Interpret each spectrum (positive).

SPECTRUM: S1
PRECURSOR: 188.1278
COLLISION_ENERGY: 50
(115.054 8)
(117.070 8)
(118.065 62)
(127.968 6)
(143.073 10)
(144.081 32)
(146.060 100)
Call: Composition C9H18NO3+; not identified further. A better scan would help confirm this. Some main peaks are unassigned, so the spectrum may be mixed. The spectrum may be mixed. Observed at 2.9 min.

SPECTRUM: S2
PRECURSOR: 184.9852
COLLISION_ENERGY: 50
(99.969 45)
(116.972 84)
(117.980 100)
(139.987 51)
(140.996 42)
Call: Reads as inorganic or metal-containing ion. Estimated probability 0.65. Observed at 2.8 min.

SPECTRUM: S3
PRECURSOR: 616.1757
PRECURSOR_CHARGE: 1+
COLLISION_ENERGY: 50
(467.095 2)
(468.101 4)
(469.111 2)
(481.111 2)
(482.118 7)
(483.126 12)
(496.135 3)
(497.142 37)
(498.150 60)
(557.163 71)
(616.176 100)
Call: Candidate ion formulas, none certain: C24H36NNaO14P+ 0.33. Observed at 2.9 min.

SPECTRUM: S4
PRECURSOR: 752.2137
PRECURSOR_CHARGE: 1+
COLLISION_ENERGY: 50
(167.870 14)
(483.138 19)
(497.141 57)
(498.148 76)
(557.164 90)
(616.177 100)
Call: Candidate ion formulas, none certain: C32H38N3O18+ 0.60; C35H39NNaO16+ 0.08. If right, neutral C32H37N3O18, [M+H]+. Assuming C32H38N3O18+: main product ions: 616.177 C28H30N3O13+, 557.164 C28H29O12+, 497.141 C21H25N2O12+. Observed at 2.9 min.

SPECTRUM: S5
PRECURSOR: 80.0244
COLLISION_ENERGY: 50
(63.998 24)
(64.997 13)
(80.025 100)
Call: Likely Dimethyl sulfoxide, C[S+](C)[O-] (C2H6OS, [M+H]+). The selected precursor is its M+1 isotope peak. Estimated probability 0.84. Observed at 2.8 min.

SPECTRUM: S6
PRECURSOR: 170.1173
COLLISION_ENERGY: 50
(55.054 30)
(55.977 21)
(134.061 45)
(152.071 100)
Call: Composition C9H16NO2+; not identified further. A better scan would help confirm this. Some main peaks are unassigned, so the spectrum may be mixed. The spectrum may be mixed. Observed at 2.8 min.

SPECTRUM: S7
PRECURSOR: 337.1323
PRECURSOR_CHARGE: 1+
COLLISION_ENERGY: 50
(54.074 32)
(109.076 47) [C6H9N2+]
(137.017 100) [C6H5N2S+]
(168.059 97) [C7H10N3S+]
(257.999 37)
(322.108 59) [C14H18N4O3S+•]
(337.133 63) [C15H21N4O3S+ (precursor)]
Call: Tentative composition C15H21N4O3S+. Estimated probability 0.69. Observed at 2.8 min.

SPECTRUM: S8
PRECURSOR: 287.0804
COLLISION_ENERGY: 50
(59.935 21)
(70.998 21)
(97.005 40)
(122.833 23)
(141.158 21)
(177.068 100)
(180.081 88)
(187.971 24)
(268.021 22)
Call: Tentative composition C9H21O6P2+. A better scan would help confirm this. Observed at 2.9 min.

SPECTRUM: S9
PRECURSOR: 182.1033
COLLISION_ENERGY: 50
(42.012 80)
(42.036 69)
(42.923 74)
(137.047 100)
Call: Composition C7H12N5O+; not identified further. A better scan would help confirm this. Some main peaks are unassigned, so the spectrum may be mixed. Observed at 2.8 min.

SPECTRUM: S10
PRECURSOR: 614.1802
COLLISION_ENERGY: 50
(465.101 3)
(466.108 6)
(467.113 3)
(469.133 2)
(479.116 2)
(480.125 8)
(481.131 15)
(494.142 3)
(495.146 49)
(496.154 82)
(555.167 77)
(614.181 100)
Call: Unassigned. Observed at 2.8 min.

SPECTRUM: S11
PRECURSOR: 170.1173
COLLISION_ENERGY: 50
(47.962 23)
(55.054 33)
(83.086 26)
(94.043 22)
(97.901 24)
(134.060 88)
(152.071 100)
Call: Tentative composition C9H16NO2+. A better scan would help confirm this. Some main peaks are unassigned, so the spectrum may be mixed. The spectrum may be mixed. Observed at 2.9 min.

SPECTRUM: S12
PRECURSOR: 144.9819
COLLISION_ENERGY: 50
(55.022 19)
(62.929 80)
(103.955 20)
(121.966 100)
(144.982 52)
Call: Reads as inorganic or metal-containing ion. Estimated probability 0.65. Observed at 2.8 min.

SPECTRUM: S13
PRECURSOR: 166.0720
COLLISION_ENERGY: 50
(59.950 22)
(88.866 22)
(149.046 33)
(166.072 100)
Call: Ion C6H8N5O+, likely [M+H]+ of C6H7N5O; structure open. Observed at 2.8 min.

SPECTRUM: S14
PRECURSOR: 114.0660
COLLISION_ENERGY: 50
(44.049 88) [C2H6N+ (C2H2N2O lost)]
(60.037 10)
(62.046 8)
(114.066 100) [C4H8N3O+ (precursor)]
Call: Ion C4H8N3O+, likely [M+H]+ of C4H7N3O; structure open. Estimated probability 0.83. Observed at 2.9 min.
Ranked candidates for C4H7N3O [M+H]+: Creatinine, CN1CC(=O)NC1=N, p=0.37; none of these, p=0.63

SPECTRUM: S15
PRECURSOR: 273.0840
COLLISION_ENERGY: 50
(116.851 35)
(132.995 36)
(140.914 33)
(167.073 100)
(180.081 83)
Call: Tentative composition C10H9N8O2+. A better scan would help confirm this. Some main peaks are unassigned, so the spectrum may be mixed. The spectrum may be mixed. Observed at 2.9 min.

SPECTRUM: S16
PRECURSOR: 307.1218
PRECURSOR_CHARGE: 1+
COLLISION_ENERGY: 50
(122.072 100) [C6H8N3+]
(144.048 37) [C6H10NOS+]
(164.082 66) [C8H10N3O+]
(200.764 30)
Call: Tentative composition C14H19N4O2S+. Estimated probability 0.89. Observed at 2.8 min.
Ranked candidates for C14H19N4O2S [M]+: CC(=O)OCCc1sc[n+](Cc2cnc(C)nc2N)c1C, p=0.28; CC(=O)Nc1ccc(C[n+]2csc(CCO)c2C)c(N)n1, p=0.08; none of these, p=0.64

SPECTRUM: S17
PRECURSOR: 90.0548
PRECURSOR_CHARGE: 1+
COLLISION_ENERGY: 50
(44.049 100) [C2H6N+ (CH2O2 lost)]
(72.081 18)
(90.055 13) [C3H8NO2+ (precursor)]
Call: Tentatively Alanine, CC(N)C(=O)O (C3H7NO2, [M+H]+). Estimated probability 0.51. Observed at 2.8 min.
Ranked candidates for C3H7NO2 [M+H]+: Alanine, CC(N)C(=O)O, p=0.51; Sarcosine, CNCC(=O)O, p=0.13; none of these, p=0.36

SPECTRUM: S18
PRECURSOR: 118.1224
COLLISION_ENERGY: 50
(44.050 18) [C2H6N+ (C4H10O lost)]
(55.054 16) [C4H7+ (C2H9NO lost)]
(58.065 29) [C3H8N+ (C3H8O lost)]
(59.073 48)
(72.081 99) [C4H10N+ (C2H6O lost)]
(74.096 13) [C4H12N+ (C2H4O lost)]
(86.097 15) [C5H12N+ (CH4O lost)]
(92.930 14)
(100.112 33) [C6H14N+ (H2O lost)]
(118.122 100) [C6H16NO+ (precursor)]
Call: Tentatively N,N-Diethylethanolamine, CCN(CC)CCO or a related isomer (C6H15NO, [M+H]+). Class: Organonitrogen compounds. Estimated probability 0.67. The spectrum may be mixed. Observed at 2.9 min.
Ranked candidates for C6H15NO [M+H]+: N,N-Diethylethanolamine, CCN(CC)CCO, p=0.44; none of these, p=0.56

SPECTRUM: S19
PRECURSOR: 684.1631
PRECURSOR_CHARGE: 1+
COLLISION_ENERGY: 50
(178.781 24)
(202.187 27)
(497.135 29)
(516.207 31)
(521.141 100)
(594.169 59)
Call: Reads as siloxane background ion. A better scan would help confirm this. Estimated probability 0.93. Observed at 2.9 min.

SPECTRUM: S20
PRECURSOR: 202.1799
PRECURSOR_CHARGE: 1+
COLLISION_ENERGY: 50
(62.060 38) [C2H8NO+]
(85.065 15) [C5H9O+]
(102.091 100) [C5H12NO+]
(144.046 8)
(202.180 83) [C11H24NO2+ (precursor)]
Call: Likely 4-Hydroxy-1-(2-hydroxyethyl)-2,2,6,6-tetramethylpiperidine, CC1(C)CC(O)CC(C)(C)N1CCO (C11H23NO2, [M+H]+). Class: Piperidines. Estimated probability 0.78. Observed at 2.8 min.
Ranked candidates for C11H23NO2 [M+H]+: 4-Hydroxy-1-(2-hydroxyethyl)-2,2,6,6-tetramethylpiperidine, CC1(C)CC(O)CC(C)(C)N1CCO, p=0.78; 1-(2-hydroxyethyl)-2,2,5,6-tetramethylpiperidin-4-ol, CC1C(O)CC(C)(C)N(CCO)C1C, p=0.04; 1-(2-hydroxyethyl)-2,2,5,5-tetramethylpiperidin-4-ol, CC1(C)CN(CCO)C(C)(C)CC1O, p=0.04; none of these, p=0.14

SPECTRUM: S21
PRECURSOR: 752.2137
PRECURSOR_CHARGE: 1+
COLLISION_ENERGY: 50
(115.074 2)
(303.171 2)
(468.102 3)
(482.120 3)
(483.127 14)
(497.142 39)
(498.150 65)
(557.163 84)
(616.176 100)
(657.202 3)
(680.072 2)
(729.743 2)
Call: Candidate ion formulas, none certain: C32H38N3O18+ 0.67. If right, neutral C32H37N3O18, [M+H]+. Assuming C32H38N3O18+: fragments: 616.176 C28H30N3O13+, 557.163 C23H29N2O14+, 498.150 C24H24N3O9+. Observed at 2.8 min.

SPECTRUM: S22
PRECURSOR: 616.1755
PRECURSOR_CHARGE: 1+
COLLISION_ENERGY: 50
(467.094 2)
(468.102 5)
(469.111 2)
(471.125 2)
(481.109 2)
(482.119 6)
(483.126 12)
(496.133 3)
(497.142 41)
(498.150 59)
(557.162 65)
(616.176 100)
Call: Candidate ion formulas, none certain: C28H30N3O13+ 0.09. Observed at 2.8 min.

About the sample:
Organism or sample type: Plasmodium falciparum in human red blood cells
Acquired on: Thermo Orbitrap Exploris 240
Sample metadata: strain: PfD7-GFP; time: 12 h; dose: 41 µM; health: infected; material: red blood cells; chromatography: HILIC; Atlantis Premier BEH Z-HILIC (100 x 2.1mm, 1.7um)
Project: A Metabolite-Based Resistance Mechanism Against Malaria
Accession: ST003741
